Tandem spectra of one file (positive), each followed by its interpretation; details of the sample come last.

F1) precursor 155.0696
[43.018:23.5] "C2H3O+"
[67.054:15.8] "C5H7+ (loss of C3H4O3)"
[71.049:25.7] "C4H7O+ (loss of C4H4O2)"
[81.070:16.1] "C6H9+ (loss of C2H2O3)"
[85.065:16.1] "C5H9O+ (loss of C3H2O2)"
[93.070:31.5] "C7H9+ (loss of CH2O3)"
[95.085:37.3]
[109.101:100.0]
[111.080:15.5] "C7H11O+ (loss of CO2)"
[137.096:36.2]
Which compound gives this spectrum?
Likely formula C8H10O3 ([M+H]+, ion C8H11O3+). Retention time: 7.9 min.

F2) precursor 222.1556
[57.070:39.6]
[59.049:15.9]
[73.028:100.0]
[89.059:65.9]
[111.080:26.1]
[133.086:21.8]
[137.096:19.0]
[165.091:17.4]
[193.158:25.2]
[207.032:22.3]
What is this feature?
Ion formula probably C14H21O2+. What was isolated is the M+1 isotope of that ion. Retention time: 7.9 min.

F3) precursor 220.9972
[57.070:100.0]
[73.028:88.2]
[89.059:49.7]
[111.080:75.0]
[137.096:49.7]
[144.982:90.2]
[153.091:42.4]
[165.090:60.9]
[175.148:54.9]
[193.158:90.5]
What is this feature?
By mass alone: 73.028 C3H5O2+. Retention time: 8.0 min.

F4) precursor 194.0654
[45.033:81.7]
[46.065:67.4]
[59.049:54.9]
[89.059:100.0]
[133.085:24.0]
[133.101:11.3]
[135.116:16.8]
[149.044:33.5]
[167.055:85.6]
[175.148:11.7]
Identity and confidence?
Reads as magnesium adduct ion (MgC8H12NO3+). Retention time: 8.0 min.

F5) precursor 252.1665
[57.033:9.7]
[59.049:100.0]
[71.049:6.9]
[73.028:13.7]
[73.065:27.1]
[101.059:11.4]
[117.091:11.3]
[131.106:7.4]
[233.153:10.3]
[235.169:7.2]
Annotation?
By mass alone: 131.106 C7H15O2+, 117.091 C6H13O2+, 101.059 C5H9O2+, 73.065 C4H9O+, 73.028 C3H5O2+, 71.049 C4H7O+, 59.049 C3H7O+, 57.033 C3H5O+. Retention time: 7.9 min.

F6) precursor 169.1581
[43.018:21.6] "C2H3O+"
[71.049:16.4] "C4H7O+ (loss of C7H14)"
[81.070:27.3] "C6H9+ (loss of C5H12O)"
[95.085:20.6] "C7H11+ (loss of C4H10O)"
[107.085:38.5] "C8H11+ (loss of C3H10O)"
[109.064:26.3]
[109.101:30.3] "C8H13+ (loss of C3H8O)"
[123.080:16.2]
[123.116:100.0] "C9H15+ (loss of C2H6O)"
[151.111:28.1]
What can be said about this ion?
Likely formula C11H20O ([M+H]+, ion C11H21O+). Retention time: 7.9 min.

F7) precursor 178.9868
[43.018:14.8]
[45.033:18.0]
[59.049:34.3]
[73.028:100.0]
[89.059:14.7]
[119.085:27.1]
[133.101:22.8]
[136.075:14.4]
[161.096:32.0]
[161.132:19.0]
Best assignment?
By mass alone: 43.018 C2H3O+. Retention time: 7.9 min.

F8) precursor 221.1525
[57.070:29.8] "C4H9+"
[73.028:100.0] "C3H5O2+"
[89.059:65.9]
[111.080:26.0] "C7H11O+"
[133.086:22.3]
[147.981:18.6]
[165.091:17.7] "C10H13O2+ (loss of C4H8)"
[193.158:24.5] "C13H21O+ (loss of CO)"
[207.031:22.4]
[221.153:23.3] "C14H21O2+ precursor"
Annotation?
Likely formula C14H20O2 ([M+H]+, ion C14H21O2+). Retention time: 7.8 min.

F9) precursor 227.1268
[55.054:37.0] "C4H7+"
[57.070:64.1] "C4H9+"
[69.070:52.4] "C5H9+"
[83.085:37.6] "C6H11+"
[95.085:39.9] "C7H11+"
[100.112:79.4]
[109.101:40.2] "C8H13+"
[191.106:47.1] "C12H15O2+ (loss of 2 H2O)"
[199.953:100.0]
[217.964:47.3]
Best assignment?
Likely formula C12H18O4 ([M+H]+, ion C12H19O4+). Retention time: 8.0 min.

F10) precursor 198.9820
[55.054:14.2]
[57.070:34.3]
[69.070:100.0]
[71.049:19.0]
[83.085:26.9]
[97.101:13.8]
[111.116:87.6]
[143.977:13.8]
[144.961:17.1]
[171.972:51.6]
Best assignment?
Mass differences fit HCN to 171.972. Retention time: 8.0 min.

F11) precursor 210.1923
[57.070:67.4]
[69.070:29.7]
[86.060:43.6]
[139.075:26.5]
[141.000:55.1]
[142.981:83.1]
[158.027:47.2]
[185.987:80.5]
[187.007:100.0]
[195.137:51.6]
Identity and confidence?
By mass alone: 57.070 C4H9+. Retention time: 8.0 min.

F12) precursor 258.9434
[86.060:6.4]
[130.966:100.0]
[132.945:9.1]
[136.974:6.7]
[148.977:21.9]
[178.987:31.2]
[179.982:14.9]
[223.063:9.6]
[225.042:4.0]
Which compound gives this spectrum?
Reads as inorganic or metal-containing ion. Retention time: 7.9 min.

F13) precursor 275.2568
[57.070:87.3] "C4H9+"
[59.049:21.7] "C3H7O+"
[71.085:65.5] "C5H11+"
[73.028:56.3] "C3H5O2+"
[85.101:46.3] "C6H13+"
[89.059:69.5]
[107.070:58.8] "C4H11O3+"
[145.953:17.8]
[147.981:100.0]
[177.992:20.0]
Identity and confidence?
Likely formula C16H34O3 ([M+H]+, ion C16H35O3+). Retention time: 7.9 min.
Ranked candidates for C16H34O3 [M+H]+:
  2-(2-dodecoxyethoxy)ethanol, CCCCCCCCCCCCOCCOCCO: 0.11
  not listed: 0.89

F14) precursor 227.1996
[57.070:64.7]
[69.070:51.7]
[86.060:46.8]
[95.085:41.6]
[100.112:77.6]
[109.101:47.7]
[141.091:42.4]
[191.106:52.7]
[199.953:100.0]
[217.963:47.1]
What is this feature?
Likely formula C14H26O2 ([M+H]+, ion C14H27O2+). Retention time: 7.9 min.

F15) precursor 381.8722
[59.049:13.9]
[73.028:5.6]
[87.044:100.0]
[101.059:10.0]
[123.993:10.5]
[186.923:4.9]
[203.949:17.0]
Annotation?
By mass alone: 101.059 C5H9O2+, 87.044 C4H7O2+, 73.028 C3H5O2+, 59.049 C3H7O+. Retention time: 7.9 min.

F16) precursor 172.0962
[59.049:35.8] "C3H7O+"
[73.028:20.3] "C3H5O2+ (loss of C5H9NO)"
[84.959:100.0]
[111.044:31.9] "C6H7O2+ (loss of C2H7NO)"
[115.075:30.1] "C6H11O2+ (loss of C2H3NO)"
[116.070:27.9] "C5H10NO2+ (loss of C3H4O)"
[129.981:57.8]
[130.086:38.5] "C6H12NO2+ (loss of C2H2O)"
[143.070:25.0] "C7H11O3+ (loss of CH3N)"
[147.991:36.6]
Best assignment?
Likely formula C8H13NO3 ([M+H]+, ion C8H14NO3+). Retention time: 8.0 min.

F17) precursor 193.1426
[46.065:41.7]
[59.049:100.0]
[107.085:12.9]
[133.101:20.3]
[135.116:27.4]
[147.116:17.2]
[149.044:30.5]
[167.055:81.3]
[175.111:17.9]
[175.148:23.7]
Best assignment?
Ion formula probably C9H21O4+. Retention time: 8.0 min.

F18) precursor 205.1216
[73.028:72.0] "C3H5O2+"
[73.065:28.7] "C4H9O+"
[81.070:28.0] "C6H9+"
[87.044:63.4] "C4H7O2+"
[95.085:27.8] "C7H11+"
[109.101:29.3] "C8H13+ (loss of C5H4O2)"
[121.101:56.9] "C9H13+ (loss of C4H4O2)"
[145.977:44.8]
[149.132:38.8] "C11H17+ (loss of C2O2)"
[191.142:100.0]
Annotation?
The ion is C13H17O2+. Retention time: 8.0 min.

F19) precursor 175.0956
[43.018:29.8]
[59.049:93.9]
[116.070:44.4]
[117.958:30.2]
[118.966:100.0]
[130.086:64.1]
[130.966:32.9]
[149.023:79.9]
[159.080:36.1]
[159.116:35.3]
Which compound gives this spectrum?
Likely formula C8H14O4 ([M+H]+, ion C8H15O4+). Some main peaks are unassigned, so the spectrum may be mixed. Retention time: 7.9 min.

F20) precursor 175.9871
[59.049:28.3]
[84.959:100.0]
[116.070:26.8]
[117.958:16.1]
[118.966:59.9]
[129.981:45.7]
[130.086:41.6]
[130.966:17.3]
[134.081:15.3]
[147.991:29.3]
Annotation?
Mass differences fit CO to 147.991, CH3NO to 130.966, CH2O2 to 129.981. Retention time: 7.8 min.

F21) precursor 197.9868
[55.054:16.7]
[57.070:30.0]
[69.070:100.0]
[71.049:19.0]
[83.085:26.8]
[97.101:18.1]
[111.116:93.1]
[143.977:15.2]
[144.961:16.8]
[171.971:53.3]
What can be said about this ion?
Unassigned. Retention time: 8.0 min.

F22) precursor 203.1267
[57.070:27.4] "C4H9+"
[73.028:100.0] "C3H5O2+"
[87.080:12.6] "C5H11O+"
[91.039:10.0] "C3H7O3+"
[129.091:36.7] "C7H13O2+ (loss of C3H6O2)"
[131.950:10.8]
[147.101:10.5] "C7H15O3+ (loss of C3H4O)"
[147.116:14.0]
[158.081:12.8]
[176.971:12.7]
Which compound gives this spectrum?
Likely formula C10H18O4 ([M+H]+, ion C10H19O4+). Retention time: 7.9 min.

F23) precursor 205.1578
[57.033:5.5] "C3H5O+"
[59.049:21.5] "C3H7O+"
[73.065:100.0] "C4H9O+"
[118.966:4.9]
[130.966:33.8]
[131.950:15.9]
[145.977:5.0]
[149.960:4.2]
[191.142:8.9] "C13H19O+ (loss of CH2)"
Annotation?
The ion is C14H21O+. A better scan would help confirm this. Retention time: 7.9 min.

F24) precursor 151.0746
[43.018:24.0] "C2H3O+"
[45.033:72.1] "C2H5O+"
[89.059:47.2]
[107.085:25.2] "C8H11+ (loss of CO2)"
[109.064:100.0] "C7H9O+ (loss of C2H2O)"
[109.101:24.6]
[123.080:25.3] "C8H11O+ (loss of CO)"
[123.116:22.1]
[133.101:14.5]
[151.075:14.6] "C9H11O2+ precursor"
Best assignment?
Likely formula C9H10O2 ([M+H]+, ion C9H11O2+). Retention time: 7.9 min.
Ranked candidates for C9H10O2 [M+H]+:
  p-Tolyl acetate, CC(=O)Oc1ccc(C)cc1: 0.04
  Acetoanisole, COc1ccc(C(C)=O)cc1: 0.04
  o-Tolyl acetate, CC(=O)Oc1ccccc1C: 0.04
  not listed: 0.88

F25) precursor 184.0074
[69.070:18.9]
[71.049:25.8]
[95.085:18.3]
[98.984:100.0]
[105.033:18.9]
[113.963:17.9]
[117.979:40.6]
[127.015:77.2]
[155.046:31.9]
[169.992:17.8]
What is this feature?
Unknown. Retention time: 7.9 min.

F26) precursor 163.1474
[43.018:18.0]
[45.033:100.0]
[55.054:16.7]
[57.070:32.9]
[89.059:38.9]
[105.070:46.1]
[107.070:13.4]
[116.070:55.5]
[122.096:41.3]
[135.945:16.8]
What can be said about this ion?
The ion is C12H19+. This ion alone may not settle the call. Some main peaks are unassigned, so the spectrum may be mixed. Retention time: 8.0 min.

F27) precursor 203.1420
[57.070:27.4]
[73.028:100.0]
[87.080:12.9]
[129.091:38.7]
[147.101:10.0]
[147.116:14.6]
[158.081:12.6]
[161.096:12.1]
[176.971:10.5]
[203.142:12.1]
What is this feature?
The ion is C14H19O+. Some main peaks are unassigned, so the spectrum may be mixed. Retention time: 8.0 min.

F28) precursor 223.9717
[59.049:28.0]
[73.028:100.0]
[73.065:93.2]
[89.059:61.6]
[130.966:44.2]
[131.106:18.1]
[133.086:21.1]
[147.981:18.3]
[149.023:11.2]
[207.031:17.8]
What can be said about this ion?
Unassigned. Retention time: 7.9 min.

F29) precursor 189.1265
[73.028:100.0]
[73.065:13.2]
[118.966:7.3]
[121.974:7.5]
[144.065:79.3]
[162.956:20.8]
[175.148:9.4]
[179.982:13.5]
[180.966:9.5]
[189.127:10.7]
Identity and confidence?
Ion formula probably C13H17O+. This ion alone may not settle the call. Some main peaks are unassigned, so the spectrum may be mixed. Retention time: 7.9 min.

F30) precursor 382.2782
[59.049:14.6] "C3H7O+"
[87.044:100.0] "C4H7O2+"
[101.059:12.2] "C5H9O2+"
[115.075:4.3] "C6H11O2+"
Annotation?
Likely formula C18H36O7 ([M+NH4]+, ion C18H40NO7+). A better scan would help confirm this. Retention time: 7.9 min.

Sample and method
Species: Archangium primigenium
Mass spectrometer: Orbitrap Fusion
Sample metadata: method: Orbitrap Fusion
Project: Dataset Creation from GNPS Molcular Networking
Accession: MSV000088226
